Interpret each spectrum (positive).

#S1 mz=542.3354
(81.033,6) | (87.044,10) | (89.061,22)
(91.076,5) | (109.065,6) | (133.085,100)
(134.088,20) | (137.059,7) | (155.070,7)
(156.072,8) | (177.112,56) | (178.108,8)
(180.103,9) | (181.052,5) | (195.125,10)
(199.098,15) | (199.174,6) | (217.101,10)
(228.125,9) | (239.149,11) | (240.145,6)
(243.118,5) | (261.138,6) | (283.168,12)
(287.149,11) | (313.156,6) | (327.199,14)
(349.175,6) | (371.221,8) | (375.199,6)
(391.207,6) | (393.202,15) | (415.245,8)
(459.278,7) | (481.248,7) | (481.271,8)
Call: Low-mass fragments fit 109.065 C7H9O+, 91.076 C4H11O2+, 87.044 C4H7O2+. No confident formula. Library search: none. Retention 4.2 min.

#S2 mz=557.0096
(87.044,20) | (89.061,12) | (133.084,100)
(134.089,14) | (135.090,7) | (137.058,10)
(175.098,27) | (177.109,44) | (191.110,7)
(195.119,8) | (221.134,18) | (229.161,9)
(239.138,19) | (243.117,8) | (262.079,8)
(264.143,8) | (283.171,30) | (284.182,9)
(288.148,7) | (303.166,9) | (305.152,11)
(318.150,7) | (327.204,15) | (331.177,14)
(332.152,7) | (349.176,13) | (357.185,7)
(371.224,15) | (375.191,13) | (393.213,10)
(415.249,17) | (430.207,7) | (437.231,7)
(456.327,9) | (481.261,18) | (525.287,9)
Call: Low-mass fragments fit 89.061 C4H9O2+, 87.044 C4H7O2+. No confident formula. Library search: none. Retention 4.2 min.

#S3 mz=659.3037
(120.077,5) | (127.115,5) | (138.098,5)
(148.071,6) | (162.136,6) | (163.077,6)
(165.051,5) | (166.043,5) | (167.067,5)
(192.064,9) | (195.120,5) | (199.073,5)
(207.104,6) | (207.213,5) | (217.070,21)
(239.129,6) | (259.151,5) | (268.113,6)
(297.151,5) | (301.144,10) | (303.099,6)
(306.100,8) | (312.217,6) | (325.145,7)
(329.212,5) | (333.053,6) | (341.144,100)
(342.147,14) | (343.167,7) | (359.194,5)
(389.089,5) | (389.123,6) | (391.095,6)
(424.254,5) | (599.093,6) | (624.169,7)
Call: Candidate ion formulas, none certain: C37H47N4O3S2+, score 0.16. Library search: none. Retention 4.2 min.

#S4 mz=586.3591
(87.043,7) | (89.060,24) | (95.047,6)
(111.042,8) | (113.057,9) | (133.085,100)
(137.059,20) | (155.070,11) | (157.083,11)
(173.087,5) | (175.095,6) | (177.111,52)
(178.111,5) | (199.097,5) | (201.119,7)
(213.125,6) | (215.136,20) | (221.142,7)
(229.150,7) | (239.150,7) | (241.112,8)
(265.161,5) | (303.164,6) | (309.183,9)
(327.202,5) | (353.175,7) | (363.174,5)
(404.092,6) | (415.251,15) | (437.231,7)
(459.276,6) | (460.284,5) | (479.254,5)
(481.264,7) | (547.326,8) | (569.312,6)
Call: Low-mass fragments fit 89.060 C4H9O2+, 87.043 C4H7O2+. Often a marker: 89.060 (polyethylene glycol unit); isomers are possible. No confident formula. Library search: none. Retention 4.2 min.

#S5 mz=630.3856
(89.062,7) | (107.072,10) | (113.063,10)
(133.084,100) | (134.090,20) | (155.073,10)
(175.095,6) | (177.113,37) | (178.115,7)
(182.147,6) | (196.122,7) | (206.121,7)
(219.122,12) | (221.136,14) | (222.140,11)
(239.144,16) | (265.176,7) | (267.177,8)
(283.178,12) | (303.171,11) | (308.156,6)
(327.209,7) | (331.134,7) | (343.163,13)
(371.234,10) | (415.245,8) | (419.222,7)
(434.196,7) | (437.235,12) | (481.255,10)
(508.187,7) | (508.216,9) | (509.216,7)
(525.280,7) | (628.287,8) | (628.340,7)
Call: No confident formula. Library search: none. Retention 4.3 min.

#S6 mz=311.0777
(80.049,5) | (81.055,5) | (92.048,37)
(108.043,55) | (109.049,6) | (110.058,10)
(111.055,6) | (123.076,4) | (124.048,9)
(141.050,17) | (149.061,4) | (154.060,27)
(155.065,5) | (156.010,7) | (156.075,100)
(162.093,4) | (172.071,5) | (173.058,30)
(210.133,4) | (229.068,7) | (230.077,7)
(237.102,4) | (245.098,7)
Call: Ion formula C12H15N4O4S+; adduct and structure open. A better scan would help confirm this. Retention 4.3 min.

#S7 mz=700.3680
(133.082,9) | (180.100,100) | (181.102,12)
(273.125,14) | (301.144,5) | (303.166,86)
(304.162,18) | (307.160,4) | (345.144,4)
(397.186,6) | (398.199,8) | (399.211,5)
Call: No confident formula. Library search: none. Retention 4.3 min.

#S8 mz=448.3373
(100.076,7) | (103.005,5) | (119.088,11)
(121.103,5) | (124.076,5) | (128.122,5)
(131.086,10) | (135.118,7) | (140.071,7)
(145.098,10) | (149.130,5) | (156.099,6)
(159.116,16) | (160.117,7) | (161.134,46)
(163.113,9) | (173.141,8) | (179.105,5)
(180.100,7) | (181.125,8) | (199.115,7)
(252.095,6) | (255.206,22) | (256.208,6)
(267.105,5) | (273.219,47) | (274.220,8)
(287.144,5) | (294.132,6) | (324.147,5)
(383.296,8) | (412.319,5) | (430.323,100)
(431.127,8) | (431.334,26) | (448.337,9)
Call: Ion formula C27H46NO4+; adduct and structure open. A better scan would help confirm this. Retention 4.3 min.

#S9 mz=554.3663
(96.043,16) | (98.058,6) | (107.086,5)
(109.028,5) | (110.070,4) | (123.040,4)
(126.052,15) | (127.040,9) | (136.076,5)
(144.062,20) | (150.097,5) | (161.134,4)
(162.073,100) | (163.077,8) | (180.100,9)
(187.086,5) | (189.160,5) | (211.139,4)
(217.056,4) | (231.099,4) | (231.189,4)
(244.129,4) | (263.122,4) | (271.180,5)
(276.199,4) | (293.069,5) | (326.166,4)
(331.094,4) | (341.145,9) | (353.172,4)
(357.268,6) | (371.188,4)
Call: Low-mass fragments fit 136.076 C8H10NO+, 107.086 C8H11+. No confident formula. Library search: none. Retention 4.3 min.

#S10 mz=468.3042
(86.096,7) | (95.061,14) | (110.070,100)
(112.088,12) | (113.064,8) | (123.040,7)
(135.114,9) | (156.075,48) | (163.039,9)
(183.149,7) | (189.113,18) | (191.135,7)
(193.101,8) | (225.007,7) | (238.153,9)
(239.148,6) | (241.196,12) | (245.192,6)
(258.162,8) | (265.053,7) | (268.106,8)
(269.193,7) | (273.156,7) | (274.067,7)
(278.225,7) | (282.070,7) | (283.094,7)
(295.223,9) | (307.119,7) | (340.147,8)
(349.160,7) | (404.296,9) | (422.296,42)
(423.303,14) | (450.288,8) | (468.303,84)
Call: Ion formula probably C24H42N3O6+. Retention 4.4 min.

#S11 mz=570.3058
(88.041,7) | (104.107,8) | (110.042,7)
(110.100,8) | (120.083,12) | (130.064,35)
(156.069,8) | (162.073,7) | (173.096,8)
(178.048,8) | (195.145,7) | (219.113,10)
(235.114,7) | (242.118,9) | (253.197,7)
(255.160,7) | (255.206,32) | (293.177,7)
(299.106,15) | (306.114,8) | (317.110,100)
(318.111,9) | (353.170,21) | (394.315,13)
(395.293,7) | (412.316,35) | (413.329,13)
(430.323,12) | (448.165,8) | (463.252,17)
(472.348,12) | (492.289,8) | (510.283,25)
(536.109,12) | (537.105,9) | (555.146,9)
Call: Ion C29H48NO8S+, likely [M+H]+ of C29H47NO8S; structure open. Likely class: Steroids and steroid derivatives. A better scan would help confirm this. Retention 4.4 min.
Peak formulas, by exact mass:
  463.252 C26H39O5S+
  413.329 C27H43NO2+•
  395.293 C27H39O2+
  317.110 C13H19NO8+•
  306.114 C16H20NO3S+
  299.106 C21H15O2+
  293.177 C14H29O4S+
  255.160 C14H23O4+
  253.197 C16H29S+
  242.118 C15H16NO2+
  235.114 C14H19OS+
  173.096 C12H13O+
  104.107 C5H14NO+

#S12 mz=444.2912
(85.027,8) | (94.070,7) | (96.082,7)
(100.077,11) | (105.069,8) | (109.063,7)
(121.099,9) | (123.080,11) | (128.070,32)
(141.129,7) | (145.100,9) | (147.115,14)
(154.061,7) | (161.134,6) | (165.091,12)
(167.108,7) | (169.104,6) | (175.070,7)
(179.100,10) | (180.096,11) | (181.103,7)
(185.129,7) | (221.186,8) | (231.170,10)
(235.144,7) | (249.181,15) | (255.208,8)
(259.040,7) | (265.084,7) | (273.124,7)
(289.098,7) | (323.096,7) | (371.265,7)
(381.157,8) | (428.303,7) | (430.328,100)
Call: Low-mass fragments fit 165.091 C10H13O2+, 105.069 C8H9+. No confident formula. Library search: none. Retention 4.5 min.

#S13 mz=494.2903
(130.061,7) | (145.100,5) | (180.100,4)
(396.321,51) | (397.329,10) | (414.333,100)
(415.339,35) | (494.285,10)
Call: Ion formula probably C27H44NO5S+. A better scan would help confirm this. Retention 4.5 min.

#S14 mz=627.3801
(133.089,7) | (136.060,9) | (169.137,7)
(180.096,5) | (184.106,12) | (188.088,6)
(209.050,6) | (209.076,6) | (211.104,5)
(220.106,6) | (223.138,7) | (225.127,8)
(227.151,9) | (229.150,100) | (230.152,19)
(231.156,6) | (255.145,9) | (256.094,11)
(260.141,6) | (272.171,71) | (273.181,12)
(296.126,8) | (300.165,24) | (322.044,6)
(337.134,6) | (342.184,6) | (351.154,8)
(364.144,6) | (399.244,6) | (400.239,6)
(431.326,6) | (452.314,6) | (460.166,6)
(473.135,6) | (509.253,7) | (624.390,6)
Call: Ion C33H51N6O6+, likely [M+H]+ of C33H50N6O6; structure open. Likely class: Polypeptides. A better scan would help confirm this. Retention 4.5 min.
Peak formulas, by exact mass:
  431.326 C26H43N2O3+
  342.184 C24H24NO+
  337.134 C23H17N2O+
  300.165 C12H22N5O4+
  272.171 C11H22N5O3+
  255.145 C11H19N4O3+
  225.127 C16H17O+
  211.104 C5H15N4O5+
  209.076 C6H13N2O6+
  184.106 C6H12N6O+•
  136.060 C4H10NO4+

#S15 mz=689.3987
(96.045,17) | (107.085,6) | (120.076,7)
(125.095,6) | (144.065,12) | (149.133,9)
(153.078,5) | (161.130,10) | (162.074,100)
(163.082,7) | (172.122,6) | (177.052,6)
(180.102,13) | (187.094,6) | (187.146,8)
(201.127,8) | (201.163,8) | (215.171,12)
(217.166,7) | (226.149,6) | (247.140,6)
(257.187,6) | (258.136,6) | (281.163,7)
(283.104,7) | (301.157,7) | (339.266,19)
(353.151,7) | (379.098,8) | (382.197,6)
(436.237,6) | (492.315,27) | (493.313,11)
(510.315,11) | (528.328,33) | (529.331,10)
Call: Low-mass fragments fit 144.065 C6H10NO3+, 107.085 C8H11+, 96.045 C5H6NO+. No confident formula. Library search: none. Retention 4.6 min.

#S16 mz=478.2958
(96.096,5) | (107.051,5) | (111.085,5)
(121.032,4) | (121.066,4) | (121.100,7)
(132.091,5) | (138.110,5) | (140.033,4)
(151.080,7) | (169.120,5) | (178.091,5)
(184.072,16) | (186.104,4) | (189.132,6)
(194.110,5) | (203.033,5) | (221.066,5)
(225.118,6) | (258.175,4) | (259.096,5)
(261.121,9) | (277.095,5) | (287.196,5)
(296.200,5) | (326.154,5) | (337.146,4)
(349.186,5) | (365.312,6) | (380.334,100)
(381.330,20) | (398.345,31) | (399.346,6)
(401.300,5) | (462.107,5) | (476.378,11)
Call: Ion formula probably C27H44NO4S+. Retention 4.7 min.

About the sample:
Organisms in the study include: Homo sapiens, Bacteria
MS platform: Orbitrap Fusion
Preparation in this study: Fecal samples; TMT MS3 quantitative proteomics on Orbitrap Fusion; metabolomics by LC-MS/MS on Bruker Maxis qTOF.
Data set: UC Severity Multiomics MSV000082094
